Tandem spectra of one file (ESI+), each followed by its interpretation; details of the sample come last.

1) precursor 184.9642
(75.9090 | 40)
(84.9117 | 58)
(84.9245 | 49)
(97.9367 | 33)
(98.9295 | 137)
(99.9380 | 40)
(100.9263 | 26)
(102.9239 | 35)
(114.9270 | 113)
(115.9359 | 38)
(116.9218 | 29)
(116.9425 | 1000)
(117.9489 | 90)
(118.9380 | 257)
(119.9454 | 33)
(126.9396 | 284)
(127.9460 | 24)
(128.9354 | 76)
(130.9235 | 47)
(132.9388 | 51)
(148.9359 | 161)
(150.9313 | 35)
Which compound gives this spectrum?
Likely inorganic or metal-containing ion. Estimated probability 0.80. RT = 12.3 min

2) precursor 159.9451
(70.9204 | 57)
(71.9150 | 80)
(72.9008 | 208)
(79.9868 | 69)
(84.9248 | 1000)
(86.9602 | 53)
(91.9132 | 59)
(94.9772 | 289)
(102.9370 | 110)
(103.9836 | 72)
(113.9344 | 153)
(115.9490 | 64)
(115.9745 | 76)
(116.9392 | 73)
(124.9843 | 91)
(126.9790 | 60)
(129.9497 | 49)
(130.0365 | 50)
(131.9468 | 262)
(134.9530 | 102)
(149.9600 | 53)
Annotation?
Likely inorganic or metal-containing ion. Estimated probability 0.80. RT = 12.4 min

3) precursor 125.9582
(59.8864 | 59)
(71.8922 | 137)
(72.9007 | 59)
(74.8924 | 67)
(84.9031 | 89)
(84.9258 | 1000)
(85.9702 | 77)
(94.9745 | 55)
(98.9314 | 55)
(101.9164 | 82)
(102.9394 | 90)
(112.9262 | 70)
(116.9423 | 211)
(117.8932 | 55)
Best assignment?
Likely inorganic or metal-containing ion. Estimated probability 0.80. RT = 12.4 min

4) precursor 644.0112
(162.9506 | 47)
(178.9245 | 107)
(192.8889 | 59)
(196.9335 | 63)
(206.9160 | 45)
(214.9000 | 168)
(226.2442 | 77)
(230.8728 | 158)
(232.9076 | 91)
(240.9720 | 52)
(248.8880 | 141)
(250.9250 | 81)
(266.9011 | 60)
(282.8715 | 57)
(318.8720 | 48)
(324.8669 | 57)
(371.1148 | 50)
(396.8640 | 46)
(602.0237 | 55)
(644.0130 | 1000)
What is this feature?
Likely inorganic or metal-containing ion. This scan alone may not settle the call. Estimated probability 0.78. RT = 12.4 min

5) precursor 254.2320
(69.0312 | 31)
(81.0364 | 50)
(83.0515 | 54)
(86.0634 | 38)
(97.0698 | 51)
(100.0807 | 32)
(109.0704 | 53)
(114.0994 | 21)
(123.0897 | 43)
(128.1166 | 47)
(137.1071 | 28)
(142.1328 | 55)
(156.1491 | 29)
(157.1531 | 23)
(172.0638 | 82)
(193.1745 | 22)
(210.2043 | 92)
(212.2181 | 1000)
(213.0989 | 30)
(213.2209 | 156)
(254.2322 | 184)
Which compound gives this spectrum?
Losses from the precursor: C2H2O to 212.2181. Formula: undetermined. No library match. RT = 12.2 min

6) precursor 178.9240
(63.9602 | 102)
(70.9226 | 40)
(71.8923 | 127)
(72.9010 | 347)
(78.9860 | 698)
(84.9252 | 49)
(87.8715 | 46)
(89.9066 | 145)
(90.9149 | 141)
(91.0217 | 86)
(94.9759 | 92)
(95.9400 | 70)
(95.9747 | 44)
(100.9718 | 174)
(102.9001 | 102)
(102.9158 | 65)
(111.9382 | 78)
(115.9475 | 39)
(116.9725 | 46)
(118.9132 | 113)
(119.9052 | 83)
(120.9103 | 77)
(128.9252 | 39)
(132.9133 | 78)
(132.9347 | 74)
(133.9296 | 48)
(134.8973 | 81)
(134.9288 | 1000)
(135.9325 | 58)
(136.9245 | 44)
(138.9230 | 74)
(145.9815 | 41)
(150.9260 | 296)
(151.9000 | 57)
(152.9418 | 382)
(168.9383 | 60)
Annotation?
Likely inorganic or metal-containing ion. Estimated probability 0.80. RT = 12.5 min

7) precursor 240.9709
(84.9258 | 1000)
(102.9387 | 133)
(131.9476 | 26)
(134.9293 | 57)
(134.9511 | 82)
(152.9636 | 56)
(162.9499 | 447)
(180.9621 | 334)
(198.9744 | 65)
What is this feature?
Likely inorganic or metal-containing ion. Estimated probability 0.80. RT = 12.5 min

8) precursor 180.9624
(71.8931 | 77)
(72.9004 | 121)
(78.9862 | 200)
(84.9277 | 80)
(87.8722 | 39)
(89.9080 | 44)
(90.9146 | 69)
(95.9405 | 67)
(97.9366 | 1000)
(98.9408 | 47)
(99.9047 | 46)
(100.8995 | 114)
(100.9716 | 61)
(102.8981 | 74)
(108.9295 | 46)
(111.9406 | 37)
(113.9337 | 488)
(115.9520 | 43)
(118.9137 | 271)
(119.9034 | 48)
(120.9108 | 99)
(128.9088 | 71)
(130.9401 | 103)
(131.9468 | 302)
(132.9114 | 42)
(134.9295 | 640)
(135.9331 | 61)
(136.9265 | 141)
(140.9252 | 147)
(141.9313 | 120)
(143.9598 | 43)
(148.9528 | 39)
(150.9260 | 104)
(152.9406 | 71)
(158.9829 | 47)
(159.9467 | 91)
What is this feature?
Likely inorganic or metal-containing ion. Estimated probability 0.80. RT = 12.4 min

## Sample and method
Organism or sample type: Rivulariaceae (cyanobacteria)
Instrument: maXis
Preparation in this study: Cyanobacteria extracts and SPE fractions; UltiMate 3000 UPLC, Kinetex 1.7 um C18 column (50x2.1 mm), maXis Impact HD Q-TOF, ESI.
Study design: Extracts and solid-phase extraction (SPE) fractions of cyanobacteria (Rivulariaceae) were analysed by LC-MS/MS for molecular networking. The runs include crude extracts, SPE fractions, methanol blanks and QC samples; no treatment comparison is designed.
Method: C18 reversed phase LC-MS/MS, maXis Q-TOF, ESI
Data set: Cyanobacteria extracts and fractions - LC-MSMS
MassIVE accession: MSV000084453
